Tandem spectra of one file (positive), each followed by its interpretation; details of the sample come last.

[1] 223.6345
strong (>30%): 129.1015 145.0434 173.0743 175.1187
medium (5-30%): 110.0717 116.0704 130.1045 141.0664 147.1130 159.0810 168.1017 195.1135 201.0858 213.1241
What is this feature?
Unknown. It comes off at 1.0 min.

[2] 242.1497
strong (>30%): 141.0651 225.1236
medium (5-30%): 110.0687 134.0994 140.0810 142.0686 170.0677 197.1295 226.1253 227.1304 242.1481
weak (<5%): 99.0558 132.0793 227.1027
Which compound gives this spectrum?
Best ion formula, uncertain: C11H20N3O3+. (p = 0.82). It comes off at 1.0 min.
Peak assignments: 242.1481: C11H20N3O3+ (precursor); 225.1236: C11H17N2O3+ (loss of NH3); 170.0677: C7H10N2O3+•; 141.0651: C6H9N2O2+; 140.0810: C6H10N3O+; 99.0558: C4H7N2O+
Chance of each structure for C11H19N3O3 [M+H]+: 0.11 NCCCCC1NC(=O)C2CC(O)CN2C1=O (in silico); 0.08 CC(C)CC1NC(=O)C(CCC(N)=O)NC1=O; 0.81 other

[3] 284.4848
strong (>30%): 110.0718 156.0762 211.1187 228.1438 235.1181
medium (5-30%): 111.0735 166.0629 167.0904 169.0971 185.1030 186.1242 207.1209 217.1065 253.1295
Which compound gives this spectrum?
No confident match or formula. It comes off at 0.8 min.

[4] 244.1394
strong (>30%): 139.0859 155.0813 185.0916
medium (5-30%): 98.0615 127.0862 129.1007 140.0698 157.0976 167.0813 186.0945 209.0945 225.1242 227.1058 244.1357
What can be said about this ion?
Low-mass fragments fit 167.0813 C8H11N2O2+, 157.0976 C7H13N2O2+, 155.0813 C7H11N2O2+. Ranked ion formulas (unconfirmed): C9H18N5O3+ 0.09. It comes off at 1.0 min.

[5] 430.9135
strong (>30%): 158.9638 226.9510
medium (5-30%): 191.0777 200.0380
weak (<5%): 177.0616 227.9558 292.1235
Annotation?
Probably not a sample metabolite as such: salt cluster ion, C6O6F9Na4+. (p = 0.95). It comes off at 0.9 min.

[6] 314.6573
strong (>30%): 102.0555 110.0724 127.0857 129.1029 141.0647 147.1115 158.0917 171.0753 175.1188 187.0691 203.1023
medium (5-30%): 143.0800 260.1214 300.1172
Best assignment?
Low-mass fragments fit 102.0555 C4H8NO2+. It comes off at 1.0 min.

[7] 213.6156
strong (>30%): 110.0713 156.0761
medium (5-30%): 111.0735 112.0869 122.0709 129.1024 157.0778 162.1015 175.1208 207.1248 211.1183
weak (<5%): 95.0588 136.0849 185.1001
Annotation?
No annotation. It comes off at 0.8 min.

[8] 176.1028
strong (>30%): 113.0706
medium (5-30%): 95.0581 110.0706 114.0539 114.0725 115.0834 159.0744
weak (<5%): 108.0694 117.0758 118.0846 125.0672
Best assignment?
[M+H]+ of C6H13N3O3; best candidate, uncertain: Citrulline, NC(=O)NCCCC(N)C(=O)O. The call may need more than this one scan. (p = 0.62). It comes off at 1.1 min.
Peak assignments: 113.0706: C5H9N2O+ (loss of CH5NO2); 110.0706: C5H8N3+ (loss of CH6O3)
Chance of each structure for C6H13N3O3 [M+H]+: 0.62 Citrulline, NC(=O)NCCCC(N)C(=O)O; 0.38 other

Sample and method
Species: Cutibacterium acnes
MS platform: maXis
Method: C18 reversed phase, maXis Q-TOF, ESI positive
Medium: BHI with XAD16
Setting: anaerobic
Strain: KPA171202
Extract: methanol-water (4:1)
Material: culture XAD16 extract
Treatment: monoculture
Study: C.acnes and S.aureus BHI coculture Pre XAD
